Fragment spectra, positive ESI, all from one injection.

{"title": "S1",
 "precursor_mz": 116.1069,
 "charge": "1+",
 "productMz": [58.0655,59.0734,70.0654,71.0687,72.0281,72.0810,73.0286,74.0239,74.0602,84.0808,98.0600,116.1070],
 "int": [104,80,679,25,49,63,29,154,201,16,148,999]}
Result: [M+H-H2O]+ of C6H15NO2; best candidate, uncertain: Diisopropanolamine, CC(O)CNCC(C)O. This ion alone may not settle the call. Confidence 0.53. RT = 16 s.
Peaks: m/z 116.1070 precursor; m/z 74.0602 C3H8NO+; m/z 72.0810 C4H10N+; m/z 70.0654 C4H8N+; m/z 58.0655 C3H8N+

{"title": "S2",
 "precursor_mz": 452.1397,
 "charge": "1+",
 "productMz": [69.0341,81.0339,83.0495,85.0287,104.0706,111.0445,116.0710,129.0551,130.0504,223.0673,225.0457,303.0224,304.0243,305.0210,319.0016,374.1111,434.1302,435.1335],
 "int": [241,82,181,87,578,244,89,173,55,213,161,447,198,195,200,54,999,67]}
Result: Losses from the precursor: H2O to 434.1302. Fragments with one fitting formula: 130.0504 C5H8NO3+, 129.0551 C6H9O3+, 116.0710 C5H10NO2+, 111.0445 C6H7O2+, 104.0706 C4H10NO2+, 85.0287 C4H5O2+, 83.0495 C5H7O+, 81.0339 C5H5O+, 69.0341 C4H5O+. No confident formula. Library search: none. RT = 21 s

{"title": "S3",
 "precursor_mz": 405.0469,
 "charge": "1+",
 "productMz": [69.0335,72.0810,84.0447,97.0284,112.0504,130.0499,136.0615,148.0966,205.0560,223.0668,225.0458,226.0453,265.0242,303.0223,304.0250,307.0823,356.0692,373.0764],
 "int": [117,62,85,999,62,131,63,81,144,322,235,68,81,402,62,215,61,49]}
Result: Fragments with one fitting formula: 148.0966 C6H14NO3+, 130.0499 C5H8NO3+, 112.0504 C4H6N3O+, 84.0447 C4H6NO+, 72.0810 C4H10N+. No confident formula. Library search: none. RT = 22 s

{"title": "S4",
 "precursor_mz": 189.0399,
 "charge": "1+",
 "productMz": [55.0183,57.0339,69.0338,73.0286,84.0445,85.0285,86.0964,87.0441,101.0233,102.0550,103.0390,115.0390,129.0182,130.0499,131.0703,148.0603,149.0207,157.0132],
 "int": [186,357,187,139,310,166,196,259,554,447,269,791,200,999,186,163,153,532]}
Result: Losses from the precursor: CH4O to 157.0132, C2H4O2 to 129.0182, C2H2O3 to 115.0390, C3H2O3 to 103.0390. Fragments with one fitting formula: 115.0390 C5H7O3+, 103.0390 C4H7O3+, 101.0233 C4H5O3+, 87.0441 C4H7O2+, 85.0285 C4H5O2+, 84.0445 C4H6NO+, 73.0286 C3H5O2+, 69.0338 C4H5O+, 57.0339 C3H5O+, 55.0183 C3H3O+. No confident formula. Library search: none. RT = 22 s

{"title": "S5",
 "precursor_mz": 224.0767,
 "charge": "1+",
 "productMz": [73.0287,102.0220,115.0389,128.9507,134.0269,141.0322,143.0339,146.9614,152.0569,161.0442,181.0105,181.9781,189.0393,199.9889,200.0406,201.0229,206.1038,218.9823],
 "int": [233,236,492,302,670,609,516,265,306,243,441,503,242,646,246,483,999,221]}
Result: Tentative composition C7H14NO7+. The call may need more than this one scan. Some main peaks are unassigned, so the spectrum may be mixed. RT = 22 s

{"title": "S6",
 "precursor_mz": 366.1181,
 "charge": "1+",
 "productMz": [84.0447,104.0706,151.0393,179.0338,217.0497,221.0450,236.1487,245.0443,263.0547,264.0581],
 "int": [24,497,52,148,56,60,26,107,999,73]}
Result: Tentative composition C17H20NO8+. Confidence 0.53. RT = 22 s.
Peaks: m/z 263.0547 C13H11O6+; m/z 245.0443 C13H9O5+; m/z 221.0450 C11H9O5+; m/z 217.0497 C12H9O4+; m/z 179.0338 C9H7O4+; m/z 151.0393 C8H7O3+; m/z 104.0706 C4H10NO2+

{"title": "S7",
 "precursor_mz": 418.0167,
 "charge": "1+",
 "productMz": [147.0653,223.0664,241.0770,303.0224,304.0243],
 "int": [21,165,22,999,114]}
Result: Formula candidates: C16H17ClNO6S2+ (score 0.11, explains 100%). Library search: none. RT = 22 s

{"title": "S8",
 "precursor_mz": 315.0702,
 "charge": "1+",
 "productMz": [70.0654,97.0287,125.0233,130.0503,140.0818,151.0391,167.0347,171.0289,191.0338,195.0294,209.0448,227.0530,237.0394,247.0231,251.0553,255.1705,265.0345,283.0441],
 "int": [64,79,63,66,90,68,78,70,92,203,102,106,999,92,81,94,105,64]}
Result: Fragments with one fitting formula: 140.0818 C6H10N3O+, 130.0503 C5H8NO3+, 97.0287 C5H5O2+, 70.0654 C4H8N+. No confident formula. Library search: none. RT = 32 s

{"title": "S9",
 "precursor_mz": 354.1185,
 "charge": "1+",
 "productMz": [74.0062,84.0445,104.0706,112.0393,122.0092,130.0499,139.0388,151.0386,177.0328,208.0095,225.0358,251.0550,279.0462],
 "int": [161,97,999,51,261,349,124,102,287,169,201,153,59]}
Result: Losses from the precursor: C8H13NO5 to 151.0386. Formula candidates: C16H20NO8+ (score 0.75, explains 78%); C17H24NO3S2+ (score 0.09, explains 91%). If C16H20NO8+: fragments: 251.0550 C12H11O6+, 208.0095 C5H6NO8+, 151.0386 C8H7O3+, 139.0388 C7H7O3+. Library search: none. RT = 34 s

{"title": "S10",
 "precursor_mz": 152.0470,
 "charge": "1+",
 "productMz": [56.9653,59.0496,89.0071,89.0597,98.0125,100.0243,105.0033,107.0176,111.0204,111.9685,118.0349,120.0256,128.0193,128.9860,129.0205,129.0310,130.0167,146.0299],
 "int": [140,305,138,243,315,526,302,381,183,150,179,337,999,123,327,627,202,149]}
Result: Fragments with one fitting formula: 89.0597 C4H9O2+, 59.0496 C3H7O+. No confident formula. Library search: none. RT = 36 s

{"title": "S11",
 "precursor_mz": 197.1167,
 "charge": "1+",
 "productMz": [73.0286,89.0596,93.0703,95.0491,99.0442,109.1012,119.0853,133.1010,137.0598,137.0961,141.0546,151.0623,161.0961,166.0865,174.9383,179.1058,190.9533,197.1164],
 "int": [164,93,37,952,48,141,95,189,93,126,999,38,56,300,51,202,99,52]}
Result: Likely formula C11H16O3 ([M+H]+, ion C11H17O3+). Confidence 0.71. RT = 43 s.
Possible structures for C11H16O3 [M+H]+ (probability): Loliolide, CC1(C)CC(O)CC2(C)OC(=O)C=C12 0.12; none of these 0.88
Peaks: m/z 197.1164 precursor; m/z 179.1058 C11H15O2+; m/z 161.0961 C11H13O+; m/z 141.0546 C7H9O3+; m/z 137.0961 C9H13O+; m/z 137.0598 C8H9O2+; m/z 133.1010 C10H13+; m/z 119.0853 C9H11+; m/z 109.1012 C8H13+; m/z 99.0442 C5H7O2+; m/z 95.0491 C6H7O+; m/z 73.0286 C3H5O2+

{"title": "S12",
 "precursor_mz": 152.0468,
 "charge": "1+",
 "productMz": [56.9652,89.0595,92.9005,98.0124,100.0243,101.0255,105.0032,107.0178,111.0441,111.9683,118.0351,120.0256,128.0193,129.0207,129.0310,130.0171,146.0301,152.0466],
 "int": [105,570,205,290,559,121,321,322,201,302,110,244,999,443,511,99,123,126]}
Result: Fragments with one fitting formula: 89.0595 C4H9O2+. No confident formula. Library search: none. RT = 72 s

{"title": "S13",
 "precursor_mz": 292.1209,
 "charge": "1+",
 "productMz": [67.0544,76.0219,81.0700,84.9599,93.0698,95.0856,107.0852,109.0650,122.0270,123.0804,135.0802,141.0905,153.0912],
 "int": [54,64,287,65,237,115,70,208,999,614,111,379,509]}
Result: Tentative composition C12H22NO5S+. Confidence 0.51. RT = 80 s.
Peaks: m/z 153.0912 C9H13O2+; m/z 141.0905 C8H13O2+; m/z 135.0802 C9H11O+; m/z 123.0804 C8H11O+; m/z 122.0270 C3H8NO2S+; m/z 109.0650 C7H9O+; m/z 107.0852 C8H11+; m/z 95.0856 C7H11+; m/z 93.0698 C7H9+; m/z 81.0700 C6H9+; m/z 76.0219 C2H6NS+; m/z 67.0544 C5H7+

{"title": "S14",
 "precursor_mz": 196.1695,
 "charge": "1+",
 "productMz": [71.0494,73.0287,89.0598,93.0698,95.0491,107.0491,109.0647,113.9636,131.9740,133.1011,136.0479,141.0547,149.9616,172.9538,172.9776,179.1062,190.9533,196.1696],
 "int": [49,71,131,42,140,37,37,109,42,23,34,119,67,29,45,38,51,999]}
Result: The ion is C12H22NO+. RT = 95 s

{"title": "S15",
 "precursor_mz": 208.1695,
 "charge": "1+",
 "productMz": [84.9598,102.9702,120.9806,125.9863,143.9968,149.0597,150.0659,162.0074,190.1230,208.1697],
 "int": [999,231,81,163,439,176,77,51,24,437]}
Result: Tentative composition C13H22NO+. The call may need more than this one scan. Some main peaks are unassigned, so the spectrum may be mixed. RT = 97 s

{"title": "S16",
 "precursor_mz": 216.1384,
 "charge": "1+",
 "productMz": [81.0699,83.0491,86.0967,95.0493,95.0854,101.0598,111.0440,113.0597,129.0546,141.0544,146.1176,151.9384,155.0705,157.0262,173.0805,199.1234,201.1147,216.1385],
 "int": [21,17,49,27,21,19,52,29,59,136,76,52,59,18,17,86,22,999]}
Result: Fragments with one fitting formula: 95.0854 C7H11+, 95.0493 C6H7O+, 81.0699 C6H9+. No confident formula. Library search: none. RT = 99 s

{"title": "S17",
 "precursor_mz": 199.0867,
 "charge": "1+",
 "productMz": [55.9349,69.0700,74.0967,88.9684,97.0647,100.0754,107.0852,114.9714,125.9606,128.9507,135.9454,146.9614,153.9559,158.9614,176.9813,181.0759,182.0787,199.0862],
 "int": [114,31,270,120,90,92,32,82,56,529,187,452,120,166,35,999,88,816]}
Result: Likely formula C12H10N2O ([M+H]+, ion C12H11N2O+). Some main peaks are unassigned, so the spectrum may be mixed. RT = 108 s

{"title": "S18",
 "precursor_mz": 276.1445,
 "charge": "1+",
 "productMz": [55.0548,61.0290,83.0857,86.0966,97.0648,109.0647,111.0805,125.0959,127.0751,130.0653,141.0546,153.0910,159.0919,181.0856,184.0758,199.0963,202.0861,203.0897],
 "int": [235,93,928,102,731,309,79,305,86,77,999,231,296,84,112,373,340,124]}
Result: Fragments with one fitting formula: 159.0919 C10H11N2+, 86.0966 C5H12N+, 83.0857 C6H11+, 61.0290 C2H5O2+, 55.0548 C4H7+. No confident formula. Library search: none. RT = 110 s

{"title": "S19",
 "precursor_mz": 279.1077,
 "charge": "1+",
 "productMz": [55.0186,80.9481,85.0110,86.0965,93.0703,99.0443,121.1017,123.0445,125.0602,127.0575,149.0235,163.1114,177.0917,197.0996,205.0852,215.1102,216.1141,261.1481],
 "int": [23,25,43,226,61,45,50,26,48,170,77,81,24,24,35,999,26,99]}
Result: Fragments with one fitting formula: 86.0965 C5H12N+. No confident formula. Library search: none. RT = 114 s

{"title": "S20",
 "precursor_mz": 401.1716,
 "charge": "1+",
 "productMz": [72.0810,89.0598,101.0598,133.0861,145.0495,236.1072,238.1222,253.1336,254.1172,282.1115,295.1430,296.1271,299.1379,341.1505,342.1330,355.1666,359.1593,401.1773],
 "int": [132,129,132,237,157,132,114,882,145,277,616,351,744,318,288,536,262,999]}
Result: Losses from the precursor: CH2O2 to 355.1666, C2H4O2 to 341.1505. Formula candidates: C21H25N2O6+ (score 0.65, explains 100%). The first would be C21H24N2O6 as [M+H]+. If C21H25N2O6+: main product ions: 359.1593 C19H23N2O5+, 355.1666 C20H23N2O4+, 342.1330 C19H20NO5+, 341.1505 C19H21N2O4+, 299.1379 C17H19N2O3+, 296.1271 C18H18NO3+, 295.1430 C18H19N2O2+, 282.1115 C17H16NO3+, 254.1172 C16H16NO2+, 253.1336 C16H17N2O+, 238.1222 C16H16NO+, 236.1072 C16H14NO+, 145.0495 C6H9O4+, 101.0598 C5H9O2+, 72.0810 C4H10N+. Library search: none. RT = 115 s

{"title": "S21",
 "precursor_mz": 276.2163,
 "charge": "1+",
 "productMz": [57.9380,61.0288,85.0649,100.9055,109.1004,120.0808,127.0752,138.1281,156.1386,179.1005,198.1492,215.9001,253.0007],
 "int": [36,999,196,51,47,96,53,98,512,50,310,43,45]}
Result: Formula candidates: C14H30NO4+ (score 0.90, explains 78%). If C14H30NO4+: main product ions: 198.1492 C11H20NO2+, 156.1386 C9H18NO+, 127.0752 C7H11O2+, 109.1004 C8H13+, 85.0649 C5H9O+, 61.0288 C2H5O2+. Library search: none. RT = 115 s

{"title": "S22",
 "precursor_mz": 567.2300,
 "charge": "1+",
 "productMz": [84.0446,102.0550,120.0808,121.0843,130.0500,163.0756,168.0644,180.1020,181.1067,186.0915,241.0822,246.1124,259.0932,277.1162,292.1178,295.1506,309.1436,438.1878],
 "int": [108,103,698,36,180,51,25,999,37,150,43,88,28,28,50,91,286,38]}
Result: Fragments with one fitting formula: 130.0500 C5H8NO3+, 120.0808 C8H10N+, 102.0550 C4H8NO2+, 84.0446 C4H6NO+. No confident formula. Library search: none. RT = 121 s

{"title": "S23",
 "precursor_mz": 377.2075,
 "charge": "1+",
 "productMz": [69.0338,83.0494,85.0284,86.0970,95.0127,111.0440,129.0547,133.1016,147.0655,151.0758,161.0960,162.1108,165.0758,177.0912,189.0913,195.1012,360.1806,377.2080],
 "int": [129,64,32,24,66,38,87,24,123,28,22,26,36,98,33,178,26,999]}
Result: Losses from the precursor: NH3 to 360.1806. Formula candidates: C20H29N2O5+ (score 0.81, explains 93%). The first would be C20H28N2O5 as [M+H]+. If C20H29N2O5+: assigned ions: 360.1806 C20H26NO5+, 195.1012 C11H15O3+, 189.0913 C12H13O2+, 177.0912 C11H13O2+, 165.0758 C6H13O5+, 161.0960 C11H13O+, 151.0758 C9H11O2+, 147.0655 C6H11O4+, 133.1016 C10H13+, 129.0547 C6H9O3+, 111.0440 C6H7O2+, 95.0127 C5H3O2+, 86.0970 C5H12N+, 85.0284 C4H5O2+, 83.0494 C5H7O+, 69.0338 C4H5O+. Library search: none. RT = 123 s

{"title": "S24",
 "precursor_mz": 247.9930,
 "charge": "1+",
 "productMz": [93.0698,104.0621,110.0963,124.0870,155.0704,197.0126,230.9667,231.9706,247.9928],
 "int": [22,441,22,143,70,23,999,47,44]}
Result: Losses from the precursor: NH3 to 230.9667. No confident formula. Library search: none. RT = 126 s

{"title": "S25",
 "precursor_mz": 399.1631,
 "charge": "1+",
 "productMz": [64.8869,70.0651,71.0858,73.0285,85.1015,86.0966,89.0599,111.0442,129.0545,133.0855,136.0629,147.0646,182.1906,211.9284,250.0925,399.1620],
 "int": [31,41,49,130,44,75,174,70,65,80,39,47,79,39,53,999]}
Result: Fragments with one fitting formula: 111.0442 C6H7O2+, 89.0599 C4H9O2+, 86.0966 C5H12N+, 85.1015 C6H13+, 73.0285 C3H5O2+, 71.0858 C5H11+, 70.0651 C4H8N+. No confident formula. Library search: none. RT = 128 s

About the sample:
Source given for the study: environmental samples
MS platform: Q Exactive
Preparation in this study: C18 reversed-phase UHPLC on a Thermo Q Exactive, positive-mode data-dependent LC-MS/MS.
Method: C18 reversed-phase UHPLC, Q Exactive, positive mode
Data set: EMP 500 Metabolomics
